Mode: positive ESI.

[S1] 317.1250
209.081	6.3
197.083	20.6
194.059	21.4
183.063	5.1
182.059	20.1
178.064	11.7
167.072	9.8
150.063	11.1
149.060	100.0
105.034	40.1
Ion C14H21O8+, likely [M+H]+ of C14H20O8; structure open. This scan alone may not settle the call. It comes off at 2.5 min.
Peaks:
  105.034: C7H5O+
  149.060: C9H9O2+ loss of C5H12O6
  167.072: C9H11O3+ loss of C5H10O5
  197.083: C10H13O4+ loss of C4H8O4
  209.081: C11H13O4+ loss of C3H8O4

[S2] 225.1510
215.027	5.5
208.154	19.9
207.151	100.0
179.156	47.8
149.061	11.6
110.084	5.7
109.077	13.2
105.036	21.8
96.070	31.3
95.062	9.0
Formula: undetermined. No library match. It comes off at 2.7 min.

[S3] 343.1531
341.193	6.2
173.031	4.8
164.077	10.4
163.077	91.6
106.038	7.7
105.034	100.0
Tentatively Di(propylene glycol) dibenzoate, CC(COCC(C)OC(=O)c1ccccc1)OC(=O)c1ccccc1 (C20H22O5, [M+H]+). It comes off at 2.8 min.
Peaks:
  105.034: C7H5O+
  163.077: C10H11O2+ loss of C10H12O3
Ranked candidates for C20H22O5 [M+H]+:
  Di(propylene glycol) dibenzoate, CC(COCC(C)OC(=O)c1ccccc1)OC(=O)c1ccccc1: 0.61
  2-(2-benzoyloxypropoxy)propyl benzoate, CC(COC(=O)c1ccccc1)OCC(C)OC(=O)c1ccccc1: 0.11
  3-(3-benzoyloxypropoxy)propyl benzoate, O=C(OCCCOCCCOC(=O)c1ccccc1)c1ccccc1: 0.10
  2-(1-benzoyloxypropan-2-yloxy)propyl benzoate, CC(COC(=O)c1ccccc1)OC(C)COC(=O)c1ccccc1: 0.09
  not listed: 0.09

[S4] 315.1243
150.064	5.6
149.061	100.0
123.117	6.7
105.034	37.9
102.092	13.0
Likely Diethylene glycol dibenzoate, O=C(OCCOCCOC(=O)c1ccccc1)c1ccccc1 or a close isomer (C18H18O5, [M+H]+). It comes off at 2.3 min.
Peaks:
  105.034: C7H5O+
  149.061: C9H9O2+ loss of C9H10O3
Ranked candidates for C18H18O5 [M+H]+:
  Diethylene glycol dibenzoate, O=C(OCCOCCOC(=O)c1ccccc1)c1ccccc1: 0.48
  not listed: 0.52

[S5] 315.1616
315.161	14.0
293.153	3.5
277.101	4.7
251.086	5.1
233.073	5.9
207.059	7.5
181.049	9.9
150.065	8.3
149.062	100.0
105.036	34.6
Tentative composition C19H23O4+. This scan alone may not settle the call. Some main peaks are unassigned, so the spectrum may be mixed. It comes off at 3.4 min.

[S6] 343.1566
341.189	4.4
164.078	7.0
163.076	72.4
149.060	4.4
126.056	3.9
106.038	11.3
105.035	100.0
Tentatively Di(propylene glycol) dibenzoate, CC(COCC(C)OC(=O)c1ccccc1)OC(=O)c1ccccc1 (C20H22O5, [M+H]+). It comes off at 2.8 min.
Peaks:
  105.035: C7H5O+
  149.060: C9H9O2+ loss of C11H14O3
  163.076: C10H11O2+ loss of C10H12O3
Ranked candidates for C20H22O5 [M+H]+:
  Di(propylene glycol) dibenzoate, CC(COCC(C)OC(=O)c1ccccc1)OC(=O)c1ccccc1: 0.60
  2-(2-benzoyloxypropoxy)propyl benzoate, CC(COC(=O)c1ccccc1)OCC(C)OC(=O)c1ccccc1: 0.11
  3-(3-benzoyloxypropoxy)propyl benzoate, O=C(OCCCOCCCOC(=O)c1ccccc1)c1ccccc1: 0.10
  2-(1-benzoyloxypropan-2-yloxy)propyl benzoate, CC(COC(=O)c1ccccc1)OC(C)COC(=O)c1ccccc1: 0.09
  not listed: 0.10

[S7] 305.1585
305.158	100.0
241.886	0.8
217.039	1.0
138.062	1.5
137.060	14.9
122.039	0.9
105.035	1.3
Likely Hexaethylene glycol, OCCOCCOCCOCCOCCOCCO (C12H26O7, [M+Na]+). This ion alone may not settle the call. It comes off at 2.0 min.
Peaks:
  105.035: C7H5O+
  137.060: C8H9O2+ loss of C4H17NaO5
  305.158: precursor

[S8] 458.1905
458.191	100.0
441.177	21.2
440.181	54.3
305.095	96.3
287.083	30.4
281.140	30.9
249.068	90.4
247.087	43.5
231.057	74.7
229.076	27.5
Neutral losses: H2O to 440.181. Candidate ion formulas, none certain: C27H28N3O2S+ (score 0.27, explains 90%). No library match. It comes off at 3.0 min.

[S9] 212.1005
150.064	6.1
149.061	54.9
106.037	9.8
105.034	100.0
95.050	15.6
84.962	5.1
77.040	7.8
Likely 2-(2-Hydroxyethoxy)ethyl benzoate, O=C(OCCOCCO)c1ccccc1 (C11H14O4, [M+H]+). Class: Benzene and substituted derivatives. What was isolated is the M+1 isotope of that ion. It comes off at 2.1 min.

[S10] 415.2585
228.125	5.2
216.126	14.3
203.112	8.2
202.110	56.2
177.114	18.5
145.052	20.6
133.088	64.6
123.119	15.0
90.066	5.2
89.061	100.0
Likely Nonaethylene glycol, OCCOCCOCCOCCOCCOCCOCCOCCOCCO (C18H38O10, [M+H]+). It comes off at 3.0 min.
Peaks:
  89.061: C4H9O2+
  123.119: C9H15+
  133.088: C6H13O3+
  177.114: C8H17O4+
Ranked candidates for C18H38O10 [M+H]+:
  Nonaethylene glycol, OCCOCCOCCOCCOCCOCCOCCOCCOCCO: 0.79
  not listed: 0.21

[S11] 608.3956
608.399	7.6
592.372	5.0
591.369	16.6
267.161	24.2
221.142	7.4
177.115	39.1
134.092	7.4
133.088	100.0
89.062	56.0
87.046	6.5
Neutral losses: NH3 to 591.369. Small ions: 87.046 C4H7O2+. Formula: undetermined. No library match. It comes off at 3.4 min.

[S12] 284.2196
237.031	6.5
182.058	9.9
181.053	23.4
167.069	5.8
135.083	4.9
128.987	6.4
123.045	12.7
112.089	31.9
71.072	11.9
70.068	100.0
Tentative composition C16H30NO3+. Some main peaks are unassigned, so the spectrum may be mixed. It comes off at 3.3 min.

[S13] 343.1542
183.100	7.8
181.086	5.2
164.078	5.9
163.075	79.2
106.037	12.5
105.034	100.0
Tentatively Di(propylene glycol) dibenzoate, CC(COCC(C)OC(=O)c1ccccc1)OC(=O)c1ccccc1 (C20H22O5, [M+H]+). Class: Benzene and substituted derivatives. It comes off at 1.2 min.
Peaks:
  105.034: C7H5O+
  163.075: C10H11O2+ loss of C10H12O3
  181.086: C10H13O3+ loss of C10H10O2
  183.100: C10H15O3+ loss of C10H8O2
Ranked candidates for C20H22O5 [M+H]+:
  Di(propylene glycol) dibenzoate, CC(COCC(C)OC(=O)c1ccccc1)OC(=O)c1ccccc1: 0.60
  2-(2-benzoyloxypropoxy)propyl benzoate, CC(COC(=O)c1ccccc1)OCC(C)OC(=O)c1ccccc1: 0.11
  3-(3-benzoyloxypropoxy)propyl benzoate, O=C(OCCCOCCCOC(=O)c1ccccc1)c1ccccc1: 0.10
  2-(1-benzoyloxypropan-2-yloxy)propyl benzoate, CC(COC(=O)c1ccccc1)OC(C)COC(=O)c1ccccc1: 0.09
  not listed: 0.10

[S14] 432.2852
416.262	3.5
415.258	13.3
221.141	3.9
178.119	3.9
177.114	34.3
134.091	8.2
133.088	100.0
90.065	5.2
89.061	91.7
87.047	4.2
Likely Nonaethylene glycol, OCCOCCOCCOCCOCCOCCOCCOCCOCCO (C18H38O10, [M+NH4]+). Class: Organooxygen compounds. It comes off at 3.0 min.
Peaks:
  89.061: C4H9O2+
  133.088: C6H13O3+
  177.114: C8H17O4+
  415.258: C18H39O10+ loss of NH3
Ranked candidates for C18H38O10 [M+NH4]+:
  Nonaethylene glycol, OCCOCCOCCOCCOCCOCCOCCOCCOCCO: 0.88
  not listed: 0.12

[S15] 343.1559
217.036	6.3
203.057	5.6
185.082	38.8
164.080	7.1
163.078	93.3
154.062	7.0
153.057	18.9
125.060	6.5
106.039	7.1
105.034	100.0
Tentatively Di(propylene glycol) dibenzoate, CC(COCC(C)OC(=O)c1ccccc1)OC(=O)c1ccccc1 (C20H22O5, [M+H]+). This scan alone may not settle the call. It comes off at 2.2 min.
Peaks:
  105.034: C7H5O+
  125.060: C7H9O2+
  153.057: C8H9O3+ loss of C12H14O2
  185.082: C9H13O4+ loss of C11H10O
Ranked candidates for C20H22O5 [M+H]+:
  Di(propylene glycol) dibenzoate, CC(COCC(C)OC(=O)c1ccccc1)OC(=O)c1ccccc1: 0.64
  2-(2-benzoyloxypropoxy)propyl benzoate, CC(COC(=O)c1ccccc1)OCC(C)OC(=O)c1ccccc1: 0.07
  3-(3-benzoyloxypropoxy)propyl benzoate, O=C(OCCCOCCCOC(=O)c1ccccc1)c1ccccc1: 0.07
  not listed: 0.22

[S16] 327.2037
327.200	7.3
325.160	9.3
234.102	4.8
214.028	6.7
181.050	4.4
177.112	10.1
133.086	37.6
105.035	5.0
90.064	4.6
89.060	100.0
Likely heptaethylene glycol, OCCOCCOCCOCCOCCOCCOCCO (C14H30O8, [M+H]+). This scan alone may not settle the call. It comes off at 2.6 min.
Peaks:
  89.060: C4H9O2+
  105.035: C7H5O+
  133.086: C6H13O3+ loss of C8H18O5
  177.112: C8H17O4+ loss of C6H14O4
  327.200: precursor
Ranked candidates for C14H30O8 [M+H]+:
  heptaethylene glycol, OCCOCCOCCOCCOCCOCCOCCO: 0.86
  not listed: 0.14

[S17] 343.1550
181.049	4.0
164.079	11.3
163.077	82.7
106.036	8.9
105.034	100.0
Tentatively Di(propylene glycol) dibenzoate, CC(COCC(C)OC(=O)c1ccccc1)OC(=O)c1ccccc1 (C20H22O5, [M+H]+). It comes off at 1.6 min.
Peaks:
  105.034: C7H5O+
  163.077: C10H11O2+ loss of C10H12O3
Ranked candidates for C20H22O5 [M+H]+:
  Di(propylene glycol) dibenzoate, CC(COCC(C)OC(=O)c1ccccc1)OC(=O)c1ccccc1: 0.61
  2-(2-benzoyloxypropoxy)propyl benzoate, CC(COC(=O)c1ccccc1)OCC(C)OC(=O)c1ccccc1: 0.11
  3-(3-benzoyloxypropoxy)propyl benzoate, O=C(OCCCOCCCOC(=O)c1ccccc1)c1ccccc1: 0.10
  2-(1-benzoyloxypropan-2-yloxy)propyl benzoate, CC(COC(=O)c1ccccc1)OC(C)COC(=O)c1ccccc1: 0.09
  not listed: 0.09

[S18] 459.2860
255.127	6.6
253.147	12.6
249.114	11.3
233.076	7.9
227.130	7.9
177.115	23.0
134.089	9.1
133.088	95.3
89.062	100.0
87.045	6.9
Likely decaethylene glycol, OCCOCCOCCOCCOCCOCCOCCOCCOCCOCCO (C20H42O11, [M+H]+). It comes off at 3.1 min.
Peaks:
  87.045: C4H7O2+
  89.062: C4H9O2+
  133.088: C6H13O3+
  227.130: C12H19O4+
  249.114: C14H17O4+
Ranked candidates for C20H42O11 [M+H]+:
  decaethylene glycol, OCCOCCOCCOCCOCCOCCOCCOCCOCCOCCO: 0.85
  not listed: 0.15

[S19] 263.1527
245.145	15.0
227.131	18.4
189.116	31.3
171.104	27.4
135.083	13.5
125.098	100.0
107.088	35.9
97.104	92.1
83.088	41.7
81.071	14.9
Neutral losses: 2 H2O to 227.131, C6H12O6 to 83.088. Small ions: 125.098 C8H13O+, 107.088 C8H11+, 81.071 C6H9+. Formula: undetermined. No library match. It comes off at 3.4 min.

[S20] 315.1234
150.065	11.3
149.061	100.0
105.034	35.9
Tentatively Diethylene glycol dibenzoate, O=C(OCCOCCOC(=O)c1ccccc1)c1ccccc1 (C18H18O5, [M+H]+). It comes off at 1.7 min.
Peaks:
  105.034: C7H5O+
  149.061: C9H9O2+ loss of C9H10O3
Ranked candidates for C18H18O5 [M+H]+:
  Diethylene glycol dibenzoate, O=C(OCCOCCOC(=O)c1ccccc1)c1ccccc1: 0.56
  not listed: 0.44

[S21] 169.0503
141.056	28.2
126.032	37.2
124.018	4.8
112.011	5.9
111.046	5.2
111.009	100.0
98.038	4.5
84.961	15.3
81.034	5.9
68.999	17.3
Tentatively 2,6-Dimethoxyquinone, COC1=CC(=O)C=C(OC)C1=O (C8H8O4, [M+H]+). It comes off at 1.8 min.
Peaks:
  68.999: C3HO2+ loss of C5H8O2
  81.034: C5H5O+ loss of C3H4O3
  111.009: C5H3O3+ loss of C3H6O
  111.046: C6H7O2+ loss of C2H2O2
  141.056: C7H9O3+ loss of CO
Ranked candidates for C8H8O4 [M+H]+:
  2,6-Dimethoxyquinone, COC1=CC(=O)C=C(OC)C1=O: 0.60
  2,5-Dimethoxy-1,4-benzoquinone, COC1=CC(=O)C(OC)=CC1=O: 0.14
  4,5-dimethoxycyclohexa-3,5-diene-1,2-dione, COC1=CC(=O)C(=O)C=C1OC: 0.05
  3,5-dimethoxycyclohexa-3,5-diene-1,2-dione, COC1=CC(=O)C(=O)C(OC)=C1: 0.04
  not listed: 0.17

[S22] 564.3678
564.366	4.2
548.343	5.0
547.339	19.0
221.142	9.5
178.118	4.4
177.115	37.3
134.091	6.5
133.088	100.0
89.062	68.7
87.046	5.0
Neutral losses: NH3 to 547.339. Small ions: 89.062 C4H9O2+, 87.046 C4H7O2+. Possible markers: 89.062 (polyethylene glycol unit). Candidate ion formulas, none certain: C30H50N3O7+ (score 0.12, explains 94%). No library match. It comes off at 3.3 min.

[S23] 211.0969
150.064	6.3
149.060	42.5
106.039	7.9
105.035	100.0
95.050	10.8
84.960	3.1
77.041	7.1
Likely 2-(2-Hydroxyethoxy)ethyl benzoate, O=C(OCCOCCO)c1ccccc1 (C11H14O4, [M+H]+). It comes off at 2.0 min.
Peaks:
  95.050: C6H7O+ loss of C5H8O3
  105.035: C7H5O+ benzoyl
  149.060: C9H9O2+ loss of C2H6O2
Ranked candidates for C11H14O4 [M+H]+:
  2-(2-Hydroxyethoxy)ethyl benzoate, O=C(OCCOCCO)c1ccccc1: 0.75
  not listed: 0.25

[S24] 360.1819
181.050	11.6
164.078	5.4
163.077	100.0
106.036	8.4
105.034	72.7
Tentatively Di(propylene glycol) dibenzoate, CC(COCC(C)OC(=O)c1ccccc1)OC(=O)c1ccccc1 (C20H22O5, [M+NH4]+). It comes off at 1.8 min.
Peaks:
  105.034: C7H5O+
  163.077: C10H11O2+ loss of C10H15NO3
  181.050: C9H9O4+ loss of C11H17NO
Ranked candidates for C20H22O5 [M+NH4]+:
  Di(propylene glycol) dibenzoate, CC(COCC(C)OC(=O)c1ccccc1)OC(=O)c1ccccc1: 0.63
  2-(2-benzoyloxypropoxy)propyl benzoate, CC(COC(=O)c1ccccc1)OCC(C)OC(=O)c1ccccc1: 0.14
  2-(1-benzoyloxypropan-2-yloxy)propyl benzoate, CC(COC(=O)c1ccccc1)OC(C)COC(=O)c1ccccc1: 0.06
  3-(3-benzoyloxypropoxy)propyl benzoate, O=C(OCCCOCCCOC(=O)c1ccccc1)c1ccccc1: 0.04
  not listed: 0.13

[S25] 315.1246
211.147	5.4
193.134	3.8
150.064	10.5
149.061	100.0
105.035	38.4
Likely Diethylene glycol dibenzoate, O=C(OCCOCCOC(=O)c1ccccc1)c1ccccc1 or a close isomer (C18H18O5, [M+H]+). It comes off at 2.7 min.
Peaks:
  105.035: C7H5O+
  149.061: C9H9O2+ loss of C9H10O3
Ranked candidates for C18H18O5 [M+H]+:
  Diethylene glycol dibenzoate, O=C(OCCOCCOC(=O)c1ccccc1)c1ccccc1: 0.48
  not listed: 0.52

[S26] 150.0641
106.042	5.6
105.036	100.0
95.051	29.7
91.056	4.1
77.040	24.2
Ion C7H8N3O+, likely [M+H]+ of C7H7N3O; structure open. Some main peaks are unassigned, so the spectrum may be mixed. It comes off at 2.8 min.

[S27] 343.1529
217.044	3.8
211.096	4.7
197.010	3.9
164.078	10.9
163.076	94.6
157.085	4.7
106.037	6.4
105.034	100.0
Tentatively Di(propylene glycol) dibenzoate, CC(COCC(C)OC(=O)c1ccccc1)OC(=O)c1ccccc1 (C20H22O5, [M+H]+). It comes off at 0.6 min.
Peaks:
  105.034: C7H5O+
  157.085: C8H13O3+ loss of C12H10O2
  163.076: C10H11O2+ loss of C10H12O3
  211.096: C11H15O4+ loss of C9H8O
Ranked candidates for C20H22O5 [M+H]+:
  Di(propylene glycol) dibenzoate, CC(COCC(C)OC(=O)c1ccccc1)OC(=O)c1ccccc1: 0.60
  2-(2-benzoyloxypropoxy)propyl benzoate, CC(COC(=O)c1ccccc1)OCC(C)OC(=O)c1ccccc1: 0.11
  3-(3-benzoyloxypropoxy)propyl benzoate, O=C(OCCCOCCCOC(=O)c1ccccc1)c1ccccc1: 0.10
  2-(1-benzoyloxypropan-2-yloxy)propyl benzoate, CC(COC(=O)c1ccccc1)OC(C)COC(=O)c1ccccc1: 0.09
  not listed: 0.10

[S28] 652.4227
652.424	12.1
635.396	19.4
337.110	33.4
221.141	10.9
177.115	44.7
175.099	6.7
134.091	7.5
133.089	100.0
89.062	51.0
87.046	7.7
Tentative composition C32H62NO12+. The call may need more than this one scan. It comes off at 3.5 min.
Peaks:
  87.046: C4H7O2+
  635.396: C32H59O12+ loss of NH3
  652.424: precursor

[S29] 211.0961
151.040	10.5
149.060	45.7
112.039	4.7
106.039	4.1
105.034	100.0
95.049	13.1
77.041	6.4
Likely 2-(2-Hydroxyethoxy)ethyl benzoate, O=C(OCCOCCO)c1ccccc1 (C11H14O4, [M+H]+). It comes off at 0.9 min.
Peaks:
  95.049: C6H7O+ loss of C5H8O3
  105.034: C7H5O+ benzoyl
  149.060: C9H9O2+ loss of C2H6O2
  151.040: C8H7O3+ loss of C3H8O
Ranked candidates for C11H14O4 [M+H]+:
  2-(2-Hydroxyethoxy)ethyl benzoate, O=C(OCCOCCO)c1ccccc1: 0.73
  not listed: 0.27

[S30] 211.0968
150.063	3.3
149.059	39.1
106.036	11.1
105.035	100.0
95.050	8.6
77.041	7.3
Likely 2-(2-Hydroxyethoxy)ethyl benzoate, O=C(OCCOCCO)c1ccccc1 (C11H14O4, [M+H]+). Class: Benzene and substituted derivatives. It comes off at 1.4 min.
Peaks:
  95.050: C6H7O+ loss of C5H8O3
  105.035: C7H5O+ benzoyl
  149.059: C9H9O2+ loss of C2H6O2
Ranked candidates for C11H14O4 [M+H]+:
  2-(2-Hydroxyethoxy)ethyl benzoate, O=C(OCCOCCO)c1ccccc1: 0.75
  not listed: 0.25

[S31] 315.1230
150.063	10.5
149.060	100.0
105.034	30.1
Tentatively Diethylene glycol dibenzoate, O=C(OCCOCCOC(=O)c1ccccc1)c1ccccc1 (C18H18O5, [M+H]+). It comes off at 1.1 min.
Peaks:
  105.034: C7H5O+
  149.060: C9H9O2+ loss of C9H10O3
Ranked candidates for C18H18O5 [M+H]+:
  Diethylene glycol dibenzoate, O=C(OCCOCCOC(=O)c1ccccc1)c1ccccc1: 0.56
  not listed: 0.44

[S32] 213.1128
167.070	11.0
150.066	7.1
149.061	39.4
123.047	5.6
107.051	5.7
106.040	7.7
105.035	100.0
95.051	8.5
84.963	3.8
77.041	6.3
Ion C11H17O4+, likely [M+H]+ of C11H16O4; structure open. This scan alone may not settle the call. It comes off at 2.5 min.
Peaks:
  105.035: C7H5O+ loss of C4H12O3
  107.051: C7H7O+ loss of C4H10O3
  149.061: C9H9O2+ loss of C2H8O2
  167.070: C9H11O3+ loss of C2H6O
Ranked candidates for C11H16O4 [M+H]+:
  4-(3-hydroxypropyl)-2,6-dimethoxyphenol, COc1cc(CCCO)cc(OC)c1O: 0.10
  2-[2-hydroxyethoxy(phenyl)methoxy]ethanol, OCCOC(OCCO)c1ccccc1: 0.03
  not listed: 0.87

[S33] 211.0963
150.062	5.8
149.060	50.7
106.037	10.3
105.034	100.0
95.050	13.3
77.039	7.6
Likely 2-(2-Hydroxyethoxy)ethyl benzoate, O=C(OCCOCCO)c1ccccc1 (C11H14O4, [M+H]+). It comes off at 0.6 min.
Peaks:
  77.039: C6H5+ phenyl
  95.050: C6H7O+ loss of C5H8O3
  105.034: C7H5O+ benzoyl
  149.060: C9H9O2+ loss of C2H6O2
Ranked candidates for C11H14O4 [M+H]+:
  2-(2-Hydroxyethoxy)ethyl benzoate, O=C(OCCOCCO)c1ccccc1: 0.75
  not listed: 0.25

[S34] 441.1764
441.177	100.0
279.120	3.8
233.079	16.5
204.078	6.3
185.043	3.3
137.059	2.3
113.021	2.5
Neutral losses: C6H10O5 to 279.120. Candidate ion formulas, none certain: C19H30NaO10+ (score 0.14, explains 100%). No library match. It comes off at 2.6 min.

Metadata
Organism or sample type: Homo sapiens
Acquired on: maXis
Preparation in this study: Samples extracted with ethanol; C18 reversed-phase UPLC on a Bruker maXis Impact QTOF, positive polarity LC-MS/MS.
Method: C18 RP-UPLC maXis Impact positive mode
Clinical group: healthy late preterm infant
Material: oral cavity swab
Keywords: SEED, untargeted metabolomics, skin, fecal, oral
